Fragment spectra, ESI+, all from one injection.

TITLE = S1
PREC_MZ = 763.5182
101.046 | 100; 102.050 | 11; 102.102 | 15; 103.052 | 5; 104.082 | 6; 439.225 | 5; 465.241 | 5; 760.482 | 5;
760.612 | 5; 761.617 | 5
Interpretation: By mass alone: 104.082 C3H10N3O+, 102.102 C4H12N3+. No confident formula. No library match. Retention time: 8.4 min.

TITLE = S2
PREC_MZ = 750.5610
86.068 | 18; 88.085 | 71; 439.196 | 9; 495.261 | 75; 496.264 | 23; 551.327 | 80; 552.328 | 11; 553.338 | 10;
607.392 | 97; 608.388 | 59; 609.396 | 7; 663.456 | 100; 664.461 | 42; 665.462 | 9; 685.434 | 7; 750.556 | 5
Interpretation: Ranked ion formulas (unconfirmed): C47H77NO4P+ (58% of fragment height). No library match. Retention time: 8.5 min.

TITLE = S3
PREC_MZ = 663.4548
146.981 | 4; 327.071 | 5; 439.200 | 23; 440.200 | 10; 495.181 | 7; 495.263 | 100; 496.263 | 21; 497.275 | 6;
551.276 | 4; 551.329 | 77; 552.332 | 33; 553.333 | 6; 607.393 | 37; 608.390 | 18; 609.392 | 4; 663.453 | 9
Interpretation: [M+H]+ of C42H63O4P, probably Tris(2,4-di-tert-butylphenyl)phosphate, CC(C)(C)c1ccc(OP(=O)(Oc2ccc(C(C)(C)C)cc2C(C)(C)C)Oc2ccc(C(C)(C)C)cc2C(C)(C)C)c(C(C)(C)C)c1. Retention time: 8.5 min.
Peaks:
- 663.453: C42H64O4P+ (precursor)
- 607.393: C38H56O4P+ (C4H8 lost)
- 551.329: C34H48O4P+ (C8H16 lost)
- 495.263: C30H40O4P+ (C12H24 lost)
Candidates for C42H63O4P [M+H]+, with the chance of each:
- Tris(2,4-di-tert-butylphenyl)phosphate, CC(C)(C)c1ccc(OP(=O)(Oc2ccc(C(C)(C)C)cc2C(C)(C)C)Oc2ccc(C(C)(C)C)cc2C(C)(C)C)c(C(C)(C)C)c1: 0.84
- none of these: 0.16

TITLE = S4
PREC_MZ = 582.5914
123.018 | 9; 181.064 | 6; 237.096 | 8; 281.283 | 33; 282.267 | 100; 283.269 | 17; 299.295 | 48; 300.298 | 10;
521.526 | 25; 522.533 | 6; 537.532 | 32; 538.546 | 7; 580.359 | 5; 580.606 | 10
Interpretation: Precursor loses C2H7N to 537.532. By mass alone: 123.018 C5H3N2O2+. No confident formula. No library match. Retention time: 8.7 min.

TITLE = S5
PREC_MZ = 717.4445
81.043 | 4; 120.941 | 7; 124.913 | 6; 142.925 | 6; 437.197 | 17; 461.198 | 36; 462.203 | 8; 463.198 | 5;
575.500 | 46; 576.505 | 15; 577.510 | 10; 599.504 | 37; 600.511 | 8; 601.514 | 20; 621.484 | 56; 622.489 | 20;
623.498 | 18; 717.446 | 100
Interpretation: Ion formula probably C39H67NaO8P+. This scan alone may not settle the call. Retention time: 9.1 min.

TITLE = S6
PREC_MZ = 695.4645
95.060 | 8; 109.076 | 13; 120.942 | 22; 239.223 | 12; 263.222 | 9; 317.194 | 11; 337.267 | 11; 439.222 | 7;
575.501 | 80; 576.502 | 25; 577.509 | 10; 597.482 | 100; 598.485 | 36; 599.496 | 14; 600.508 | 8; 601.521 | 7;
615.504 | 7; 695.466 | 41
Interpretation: Likely the lipid PA 34:2 (C37H69O8P, [M+Na]+). Retention time: 9.1 min.
Peaks:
- 695.466: C37H69NaO8P+ (precursor)
- 597.482: C37H66NaO4+ (H3PO4 lost)
- 575.501: C35H68NaO4+ (C2HO4P lost)
- 439.222: C21H37NaO6P+
- 263.222: C14H31O4+

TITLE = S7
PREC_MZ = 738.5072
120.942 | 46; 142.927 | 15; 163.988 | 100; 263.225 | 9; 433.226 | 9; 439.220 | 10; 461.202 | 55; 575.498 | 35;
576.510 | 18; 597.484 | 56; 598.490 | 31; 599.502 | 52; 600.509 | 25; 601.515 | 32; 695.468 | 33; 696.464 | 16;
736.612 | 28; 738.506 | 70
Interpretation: Likely the lipid PE 34:2 (C39H74NO8P, [M+Na]+). This ion alone may not settle the call. Retention time: 9.2 min.
Peaks:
- 738.506: C39H74NNaO8P+ (precursor)
- 601.515: C37H70NaO4+ (C2H4NO4P lost)
- 599.502: C37H68NaO4+ (C2H6NO4P lost)
- 597.484: C37H66NaO4+ (C2H8NO4P lost)
- 439.220: C21H37NaO6P+

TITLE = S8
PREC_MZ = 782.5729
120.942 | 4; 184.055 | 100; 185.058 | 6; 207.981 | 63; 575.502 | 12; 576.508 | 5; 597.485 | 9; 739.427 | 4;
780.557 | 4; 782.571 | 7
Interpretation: Ion formula probably C44H81NO8P+. This ion alone may not settle the call. Much of the strong signal is not assigned to this ion. Retention time: 9.2 min.

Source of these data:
Species: Battarrea phalloides
Instrument: impact HD
Setting: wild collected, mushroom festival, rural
Extract: methanol
Material: mushroom fruiting body tissue
Dataset: Mount Pisgah Mushrooms 2019 Samples
Keywords: Mushrooms, Mount Pisgah
